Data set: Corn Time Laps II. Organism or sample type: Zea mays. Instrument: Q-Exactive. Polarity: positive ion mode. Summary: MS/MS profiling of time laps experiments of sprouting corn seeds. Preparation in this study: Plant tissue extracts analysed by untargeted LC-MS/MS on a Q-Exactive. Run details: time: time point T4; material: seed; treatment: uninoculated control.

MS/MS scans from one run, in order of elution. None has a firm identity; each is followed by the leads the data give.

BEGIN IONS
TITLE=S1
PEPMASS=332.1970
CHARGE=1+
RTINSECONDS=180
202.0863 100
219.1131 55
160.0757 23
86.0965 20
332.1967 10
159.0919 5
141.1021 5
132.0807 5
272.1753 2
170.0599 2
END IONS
Tentatively COC(=O)C(Cc1c[nH]c2ccccc12)NC(=O)C(N)CC(C)C or a related isomer (C18H25N3O3, [M+H]+). Likely class: Carboxylic acids and derivatives. (p = 0.61).
Ranked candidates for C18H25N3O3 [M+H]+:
  COC(=O)C(Cc1c[nH]c2ccccc12)NC(=O)C(N)CC(C)C: 61%
  CCC(C)C(N)C(=O)NC(Cc1c[nH]c2ccccc12)C(=O)OC: 18%
  something else: 21%
Annotated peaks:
  86.0965 C5H12N+
  132.0807 C9H10N+
  141.1021 C7H13N2O+
  159.0919 C10H11N2+
  160.0757 C10H10NO+
  202.0863 C12H12NO2+
  219.1131 C12H15N2O2+
  332.1967 C18H26N3O3+ (precursor)

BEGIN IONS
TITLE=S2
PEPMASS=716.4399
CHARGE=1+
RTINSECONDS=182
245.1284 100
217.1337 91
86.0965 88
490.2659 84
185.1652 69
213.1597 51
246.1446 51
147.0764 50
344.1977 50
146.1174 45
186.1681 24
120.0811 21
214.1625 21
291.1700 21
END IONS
Ion formula C31H67NNaO15+; adduct and structure open. This ion alone may not settle the call.

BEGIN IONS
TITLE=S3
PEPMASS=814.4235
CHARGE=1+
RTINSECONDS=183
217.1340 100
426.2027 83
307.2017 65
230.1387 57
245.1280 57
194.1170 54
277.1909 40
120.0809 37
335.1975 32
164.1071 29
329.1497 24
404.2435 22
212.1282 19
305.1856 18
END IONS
Low-mass fragments fit 120.0809 C8H10N+. Often a marker: 120.0809 (phenylalanine immonium); isomers are possible.

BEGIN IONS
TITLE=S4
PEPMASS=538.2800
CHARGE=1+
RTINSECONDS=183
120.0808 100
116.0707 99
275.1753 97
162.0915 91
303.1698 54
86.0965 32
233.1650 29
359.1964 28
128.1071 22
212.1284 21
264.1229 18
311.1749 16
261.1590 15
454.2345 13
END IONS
Likely formula C26H39N3O9 ([M+H]+, ion C26H40N3O9+). Likely class: Carboxylic acids and derivatives. (p = 0.86).
Ranked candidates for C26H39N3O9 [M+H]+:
  CC(C)CC(NC(=O)C(Cc1ccccc1)NCC(=O)C(O)C(O)C(O)CO)C(=O)N1CCCC1C(=O)O (in silico): 12%
  CC(C)CC(NC(=O)C(Cc1ccccc1)NC1OC(CO)C(O)C(O)C1O)C(=O)N1CCCC1C(=O)O (in silico): 3%
  something else: 85%
Annotated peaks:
  86.0965 C5H12N+
  116.0707 C5H10NO2+
  120.0808 C8H10N+
  128.1071 C7H14NO+
  162.0915 C10H12NO+
  212.1284 C11H18NO3+
  233.1650 C14H21N2O+
  261.1590 C15H21N2O2+
  264.1229 C14H18NO4+
  275.1753 C16H23N2O2+
  303.1698 C17H23N2O3+
  311.1749 C19H23N2O2+
  359.1964 C20H27N2O4+
  454.2345 C25H32N3O5+ (CH8O4 lost)

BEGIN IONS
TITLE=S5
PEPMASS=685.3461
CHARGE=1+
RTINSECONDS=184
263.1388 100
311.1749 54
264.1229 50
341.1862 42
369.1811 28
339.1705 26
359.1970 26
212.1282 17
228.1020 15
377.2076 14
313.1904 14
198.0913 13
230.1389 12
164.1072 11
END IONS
Not annotated.

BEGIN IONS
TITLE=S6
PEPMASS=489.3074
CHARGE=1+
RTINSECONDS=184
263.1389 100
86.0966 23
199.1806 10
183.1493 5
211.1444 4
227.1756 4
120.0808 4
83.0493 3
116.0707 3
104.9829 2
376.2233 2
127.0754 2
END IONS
Tentative composition C26H41N4O5+. (p = 0.86).
Annotated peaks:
  86.0966 C5H12N+
  183.1493 C10H19N2O+
  199.1806 C11H23N2O+
  211.1444 C11H19N2O2+
  263.1389 C14H19N2O3+

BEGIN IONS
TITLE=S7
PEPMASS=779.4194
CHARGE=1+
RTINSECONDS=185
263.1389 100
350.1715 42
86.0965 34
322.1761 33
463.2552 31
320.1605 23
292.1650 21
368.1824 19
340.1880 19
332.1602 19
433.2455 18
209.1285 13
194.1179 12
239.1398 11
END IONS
Low-mass fragments fit 86.0965 C5H12N+. Often a marker: 86.0965 (leucine or isoleucine immonium); isomers are possible.

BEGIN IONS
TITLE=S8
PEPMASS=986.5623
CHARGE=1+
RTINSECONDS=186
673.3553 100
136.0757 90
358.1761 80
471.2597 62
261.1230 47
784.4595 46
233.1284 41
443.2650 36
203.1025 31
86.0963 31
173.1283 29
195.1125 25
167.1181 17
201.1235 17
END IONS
Low-mass fragments fit 86.0963 C5H12N+. Often a marker: 86.0963 (leucine or isoleucine immonium); isomers are possible.

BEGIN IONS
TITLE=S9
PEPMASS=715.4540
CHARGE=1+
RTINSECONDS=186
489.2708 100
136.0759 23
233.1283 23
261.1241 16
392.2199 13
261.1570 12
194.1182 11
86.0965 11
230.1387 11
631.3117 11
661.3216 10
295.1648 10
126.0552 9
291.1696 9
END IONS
Low-mass fragments fit 126.0552 C6H8NO2+, 86.0965 C5H12N+.

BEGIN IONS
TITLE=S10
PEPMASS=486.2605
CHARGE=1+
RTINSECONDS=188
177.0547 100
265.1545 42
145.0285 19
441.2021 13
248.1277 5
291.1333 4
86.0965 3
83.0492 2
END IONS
Mass differences fit C2H7N to 441.2021. Ranked ion formulas (unconfirmed): C26H36N3O6+ (score 0.13, explains 100%).

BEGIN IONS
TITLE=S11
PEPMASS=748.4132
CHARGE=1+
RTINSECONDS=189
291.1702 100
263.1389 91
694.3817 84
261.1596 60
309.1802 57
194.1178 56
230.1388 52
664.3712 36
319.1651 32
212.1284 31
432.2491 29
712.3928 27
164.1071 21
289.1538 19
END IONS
Mass differences fit 2 H2O to 712.3928, 3 H2O to 694.3817.

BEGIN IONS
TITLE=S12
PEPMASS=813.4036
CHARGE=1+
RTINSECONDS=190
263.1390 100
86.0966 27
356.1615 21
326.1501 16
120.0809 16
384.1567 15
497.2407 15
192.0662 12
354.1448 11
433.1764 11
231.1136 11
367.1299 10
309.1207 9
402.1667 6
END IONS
Low-mass fragments fit 120.0809 C8H10N+, 86.0966 C5H12N+. Often a marker: 120.0809 (phenylalanine immonium), 86.0966 (leucine or isoleucine immonium); isomers are possible.

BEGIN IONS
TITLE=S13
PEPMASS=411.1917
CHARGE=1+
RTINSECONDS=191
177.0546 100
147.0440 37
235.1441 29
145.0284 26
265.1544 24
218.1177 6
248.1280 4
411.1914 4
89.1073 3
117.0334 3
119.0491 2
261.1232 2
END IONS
[M+H]+ of C23H26N2O5, probably COc1cc(C=CC(=O)NCCCCNC(=O)C=Cc2ccc(O)cc2)ccc1O. Likely class: Cinnamic acids and derivatives. (p = 0.73).
Ranked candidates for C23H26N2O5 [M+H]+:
  COc1cc(C=CC(=O)NCCCCNC(=O)C=Cc2ccc(O)cc2)ccc1O: 73%
  Coumaroyl feruloylputrescine, COc1cc(C=CC(=O)N(CCCCN)C(=O)C=Cc2ccc(O)cc2)ccc1O: 4%
  something else: 23%
Annotated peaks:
  145.0284 C9H5O2+
  147.0440 C9H7O2+ coumaroyl acylium
  177.0546 C10H9O3+ feruloyl acylium
  218.1177 C13H16NO2+ from *CCCCNC(=O)C=Cc1ccc(O)cc1
  235.1441 C13H19N2O2+ from *NCCCCNC(=O)C=Cc1ccc(O)cc1
  265.1544 C14H21N2O3+
  411.1914 C23H27N2O5+ (precursor)

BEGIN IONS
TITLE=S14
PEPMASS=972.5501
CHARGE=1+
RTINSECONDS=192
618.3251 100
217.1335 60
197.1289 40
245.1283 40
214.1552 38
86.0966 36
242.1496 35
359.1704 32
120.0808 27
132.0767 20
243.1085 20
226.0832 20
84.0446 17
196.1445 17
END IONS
Low-mass fragments fit 120.0808 C8H10N+, 86.0966 C5H12N+, 84.0446 C4H6NO+. Often a marker: 120.0808 (phenylalanine immonium), 86.0966 (leucine or isoleucine immonium), 84.0446 (glutamate or glutamine fragment); isomers are possible.

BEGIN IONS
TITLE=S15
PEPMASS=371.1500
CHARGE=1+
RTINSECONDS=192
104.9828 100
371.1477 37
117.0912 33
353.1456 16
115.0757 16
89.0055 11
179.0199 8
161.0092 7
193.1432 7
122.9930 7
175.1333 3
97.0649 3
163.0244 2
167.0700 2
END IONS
Tentative composition C21H23O6+. This scan alone may not settle the call. (p = 0.59).
Ranked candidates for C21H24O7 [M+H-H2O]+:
  Simulanol, COc1cc(C2Oc3c(OC)cc(C=CCO)cc3C2CO)cc(OC)c1O: 11%
  something else: 89%
Annotated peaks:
  104.9828 C2HO5+
  115.0757 C6H11O2+
  117.0912 C6H13O2+
  122.9930 C2H3O6+
  371.1477 C21H23O6+ (precursor)

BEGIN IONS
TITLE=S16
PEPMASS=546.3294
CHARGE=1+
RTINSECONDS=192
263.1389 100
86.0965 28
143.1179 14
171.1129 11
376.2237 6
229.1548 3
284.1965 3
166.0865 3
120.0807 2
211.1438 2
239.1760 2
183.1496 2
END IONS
Likely formula C28H43N5O6 ([M+H]+, ion C28H44N5O6+). (p = 0.86).
Annotated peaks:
  86.0965 C5H12N+
  143.1179 C7H15N2O+
  171.1129 C8H15N2O2+
  263.1389 C14H19N2O3+
  376.2237 C20H30N3O4+

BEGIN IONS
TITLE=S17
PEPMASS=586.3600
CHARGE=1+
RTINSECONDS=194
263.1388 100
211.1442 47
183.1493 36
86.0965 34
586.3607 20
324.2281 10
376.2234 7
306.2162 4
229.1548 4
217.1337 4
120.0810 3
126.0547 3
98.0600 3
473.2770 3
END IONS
Tentatively CC(C)CC(N)C(=O)N1CCCC1C(=O)NC(CC(C)C)C(=O)N1CCCC1C(=O)NC(Cc1ccccc1)C(=O)O or a related isomer (C31H47N5O6, [M+H]+). (p = 0.52).
Ranked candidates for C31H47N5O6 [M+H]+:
  CC(C)CC(N)C(=O)N1CCCC1C(=O)NC(CC(C)C)C(=O)N1CCCC1C(=O)NC(Cc1ccccc1)C(=O)O: 34%
  something else: 66%
Annotated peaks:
  86.0965 C5H12N+
  183.1493 C10H19N2O+
  211.1442 C11H19N2O2+
  229.1548 C11H21N2O3+
  263.1388 C14H19N2O3+
  306.2162 C17H28N3O2+
  324.2281 C17H30N3O3+
  376.2234 C20H30N3O4+
  586.3607 C31H48N5O6+ (precursor)

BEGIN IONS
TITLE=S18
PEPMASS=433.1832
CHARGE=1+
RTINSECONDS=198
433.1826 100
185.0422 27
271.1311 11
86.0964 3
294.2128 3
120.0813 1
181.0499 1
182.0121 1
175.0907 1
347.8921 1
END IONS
Mass differences fit C6H10O5 to 271.1311. Low-mass fragments fit 86.0964 C5H12N+.

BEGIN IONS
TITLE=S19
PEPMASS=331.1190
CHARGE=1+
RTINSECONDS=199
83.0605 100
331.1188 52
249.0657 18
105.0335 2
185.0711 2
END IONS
Tentatively Auranthine, O=C1NC2CCc3nc4ccccc4c(=O)n3C2=Nc2ccccc21 (C19H14N4O2, [M+H]+). Likely class: Benzodiazepines. (p = 0.58).
Ranked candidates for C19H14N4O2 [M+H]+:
  Auranthine, O=C1NC2CCc3nc4ccccc4c(=O)n3C2=Nc2ccccc21: 58%
  Cn1cncc1C1(O)c2ccccc2-n2c1nc1ccccc1c2=O (in silico): 3%
  N#CCCC1NC(=O)c2ccccc2-n2c1nc1ccccc1c2=O: 3%
  something else: 36%
Annotated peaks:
  83.0605 C4H7N2+
  249.0657 C15H9N2O2+ (C4H6N2 lost)
  331.1188 C19H15N4O2+ (precursor)

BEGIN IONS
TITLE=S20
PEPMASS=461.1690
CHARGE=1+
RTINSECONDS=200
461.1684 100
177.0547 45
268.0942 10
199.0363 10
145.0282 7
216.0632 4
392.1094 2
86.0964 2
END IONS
Likely formula C24H26N2O6 ([M+Na]+, ion C24H26N2NaO6+). Likely class: Cinnamic acids and derivatives. (p = 0.79).
Ranked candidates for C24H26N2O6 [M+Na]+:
  COc1cc(C=CC(=O)NCC=CCNC(=O)C=Cc2ccc(O)c(OC)c2)ccc1O (in silico): 10%
  COc1cc(C=CC(=O)NC2CCC2NC(=O)C=Cc2ccc(O)c(OC)c2)ccc1O (in silico): 5%
  COc1ccc(C=CC(=O)NC2CC(NC(=O)C=Cc3ccc(OC)c(O)c3)C2)cc1O: 4%
  COc1cc(C=CC(=O)N2CCN(C(=O)C=Cc3ccc(O)c(OC)c3)CC2)ccc1O: 3%
  something else: 78%
Annotated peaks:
  145.0282 C9H5O2+
  177.0547 C10H9O3+
  199.0363 C10H8NaO3+
  216.0632 C10H11NNaO3+
  268.0942 C14H15NNaO3+
  392.1094 C20H19NNaO6+ (C4H7N lost)
  461.1684 C24H26N2NaO6+ (precursor)

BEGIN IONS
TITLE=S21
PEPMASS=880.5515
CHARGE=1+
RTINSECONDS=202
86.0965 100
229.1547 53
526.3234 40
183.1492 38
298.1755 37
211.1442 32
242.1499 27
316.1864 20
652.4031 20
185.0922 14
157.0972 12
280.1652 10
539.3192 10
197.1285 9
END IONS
Tentative composition C42H74N9O11+. (p = 0.57).
Annotated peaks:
  86.0965 C5H12N+
  157.0972 C7H13N2O2+
  183.1492 C10H19N2O+
  185.0922 C8H13N2O3+
  197.1285 C10H17N2O2+
  211.1442 C11H19N2O2+
  229.1547 C11H21N2O3+
  242.1499 C11H20N3O3+
  280.1652 C14H22N3O3+
  298.1755 C14H24N3O4+

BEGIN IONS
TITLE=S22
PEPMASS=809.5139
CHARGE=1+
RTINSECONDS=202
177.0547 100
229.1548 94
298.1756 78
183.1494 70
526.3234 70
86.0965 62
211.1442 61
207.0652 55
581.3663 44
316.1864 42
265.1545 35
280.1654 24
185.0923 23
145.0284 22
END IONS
Tentative composition C39H69N8O10+. (p = 0.56).
Annotated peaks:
  86.0965 C5H12N+
  145.0284 C9H5O2+
  177.0547 C10H9O3+
  183.1494 C10H19N2O+
  185.0923 C8H13N2O3+
  207.0652 C11H11O4+
  211.1442 C11H19N2O2+
  229.1548 C11H21N2O3+
  265.1545 C14H21N2O3+
  280.1654 C14H22N3O3+
  298.1756 C14H24N3O4+
  526.3234 C25H44N5O7+

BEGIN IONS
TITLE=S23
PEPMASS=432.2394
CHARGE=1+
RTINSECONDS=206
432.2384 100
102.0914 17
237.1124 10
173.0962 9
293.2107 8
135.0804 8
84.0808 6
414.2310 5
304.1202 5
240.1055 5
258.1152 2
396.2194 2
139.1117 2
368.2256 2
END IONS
Likely formula C24H33NO6 ([M+H]+, ion C24H34NO6+). Likely class: Benzene and substituted derivatives. (p = 0.89).
Annotated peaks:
  84.0808 C5H10N+
  102.0914 C5H12NO+
  135.0804 C9H11O+
  139.1117 C9H15O+
  173.0962 C12H13O+
  237.1124 C13H17O4+
  293.2107 C18H29O3+
  396.2194 C24H30NO4+ (2 H2O lost)
  432.2384 C24H34NO6+ (precursor)

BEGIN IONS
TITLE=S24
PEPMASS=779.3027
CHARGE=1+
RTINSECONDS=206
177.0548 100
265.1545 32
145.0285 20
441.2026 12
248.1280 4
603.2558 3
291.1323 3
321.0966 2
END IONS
Likely formula C40H46N2O14 ([M+H]+, ion C40H47N2O14+). Likely class: Cinnamic acids and derivatives. (p = 0.89).
Annotated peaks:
  145.0285 C9H5O2+
  177.0548 C10H9O3+
  248.1280 C14H18NO3+
  265.1545 C14H21N2O3+
  441.2026 C24H29N2O6+

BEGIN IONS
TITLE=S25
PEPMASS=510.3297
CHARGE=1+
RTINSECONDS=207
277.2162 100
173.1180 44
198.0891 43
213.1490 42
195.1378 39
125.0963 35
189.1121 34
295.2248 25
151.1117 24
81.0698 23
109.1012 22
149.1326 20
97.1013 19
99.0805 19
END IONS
Low-mass fragments fit 173.1180 C9H17O3+, 149.1326 C11H17+, 109.1012 C8H13+, 97.1013 C7H13+, 81.0698 C6H9+.

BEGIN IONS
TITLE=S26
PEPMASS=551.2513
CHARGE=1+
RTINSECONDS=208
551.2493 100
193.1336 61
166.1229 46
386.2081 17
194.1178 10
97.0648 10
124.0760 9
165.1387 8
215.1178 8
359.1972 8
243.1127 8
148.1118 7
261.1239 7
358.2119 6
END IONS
Tentative composition C29H35N4O7+. (p = 0.51).
Annotated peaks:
  97.0648 C6H9O+
  124.0760 C7H10NO+
  148.1118 C10H14N+
  165.1387 C10H17N2+
  166.1229 C10H16NO+
  193.1336 C11H17N2O+
  194.1178 C11H16NO2+
  215.1178 C13H15N2O+
  243.1127 C14H15N2O2+
  261.1239 C14H17N2O3+
  358.2119 C20H28N3O3+
  359.1972 C20H27N2O4+
  386.2081 C21H28N3O4+
  551.2493 C29H35N4O7+ (precursor)

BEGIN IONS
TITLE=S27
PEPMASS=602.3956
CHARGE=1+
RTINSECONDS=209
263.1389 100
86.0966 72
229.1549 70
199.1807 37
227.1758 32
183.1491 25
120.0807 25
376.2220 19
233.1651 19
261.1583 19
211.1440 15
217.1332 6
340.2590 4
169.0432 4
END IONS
Low-mass fragments fit 120.0807 C8H10N+, 86.0966 C5H12N+. Often a marker: 120.0807 (phenylalanine immonium), 86.0966 (leucine or isoleucine immonium); isomers are possible. Ranked ion formulas (unconfirmed): C37H52N3O4+ (score 0.12, explains 97%).

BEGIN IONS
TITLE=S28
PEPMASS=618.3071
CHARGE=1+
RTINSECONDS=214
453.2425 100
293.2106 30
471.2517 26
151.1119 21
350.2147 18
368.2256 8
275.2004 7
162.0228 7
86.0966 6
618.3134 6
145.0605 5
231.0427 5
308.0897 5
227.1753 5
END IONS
Likely formula C28H47N3O10S ([M+H]+, ion C28H48N3O10S+). (p = 0.82).
Ranked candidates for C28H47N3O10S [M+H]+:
  CCCCCC(O)C(C=CC(=O)CCCCCCCC(=O)O)SCC(NC(=O)CCC(N)C(=O)O)C(=O)NCC(=O)O (in silico): 11%
  something else: 89%
Annotated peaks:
  86.0966 C5H12N+
  145.0605 C5H9N2O3+
  151.1119 C10H15O+
  162.0228 C5H8NO3S+
  227.1753 C12H23N2O2+
  231.0427 C8H11N2O4S+
  275.2004 C18H27O2+
  293.2106 C18H29O3+
  308.0897 C10H18N3O6S+
  350.2147 C20H32NO2S+
  368.2256 C20H34NO3S+

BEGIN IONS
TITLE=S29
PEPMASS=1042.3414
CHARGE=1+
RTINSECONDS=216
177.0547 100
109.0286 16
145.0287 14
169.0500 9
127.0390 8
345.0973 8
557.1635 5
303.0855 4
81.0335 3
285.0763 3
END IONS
Likely formula C46H56O26 ([M+NH4]+, ion C46H60NO26+). Likely class: Carboxylic acids and derivatives. (p = 0.83).
Annotated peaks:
  109.0286 C6H5O2+
  127.0390 C6H7O3+
  145.0287 C9H5O2+
  169.0500 C8H9O4+
  177.0547 C10H9O3+
  303.0855 C16H15O6+
  345.0973 C18H17O7+
